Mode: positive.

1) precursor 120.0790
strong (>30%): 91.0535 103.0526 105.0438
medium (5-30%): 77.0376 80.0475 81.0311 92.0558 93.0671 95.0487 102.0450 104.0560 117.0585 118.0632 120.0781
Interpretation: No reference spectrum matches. No formula scored well. Precursor loses NH3 to 103.0526. Small ions: 91.0535 C7H7+, 77.0376 C6H5+. Possible markers: 91.0535 (benzyl or tropylium). tR 28 s.

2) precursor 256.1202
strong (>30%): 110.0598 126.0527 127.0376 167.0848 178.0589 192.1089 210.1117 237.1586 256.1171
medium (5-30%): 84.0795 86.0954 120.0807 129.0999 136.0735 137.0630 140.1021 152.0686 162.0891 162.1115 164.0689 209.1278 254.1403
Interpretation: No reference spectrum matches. No formula scored well. Small ions: 120.0807 C8H10N+, 110.0598 C6H8NO+, 86.0954 C5H12N+, 84.0795 C5H10N+. Possible markers: 120.0807 (phenylalanine immonium), 86.0954 (leucine or isoleucine immonium), 84.0795 (lysine or pipecolate immonium). tR 37 s.

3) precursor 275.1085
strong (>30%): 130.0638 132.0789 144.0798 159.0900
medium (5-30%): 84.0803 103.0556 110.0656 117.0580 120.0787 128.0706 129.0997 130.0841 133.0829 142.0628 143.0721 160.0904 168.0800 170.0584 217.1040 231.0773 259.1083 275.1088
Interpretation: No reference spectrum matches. No formula scored well. tR 62 s.

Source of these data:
Sample origin: Homo sapiens
Acquired on: maXis
Study design: NIST research grade test materials of homogenized human fecal material from vegan and omnivore donors, in lyophilized and aqueous forms, were analysed by LC-MS in positive mode. Each sample was run in triplicate injections alongside blanks and pooled QC mixes.
Material: homogenized human fecal material
Method: positive polarity, maXis Q-TOF
Data set: NIST Human Fecal Material Standards Positive Polarity Q-TOF
Keywords: Fecal, Stool, Omnivore Fecal Material, Vegan Fecal Material
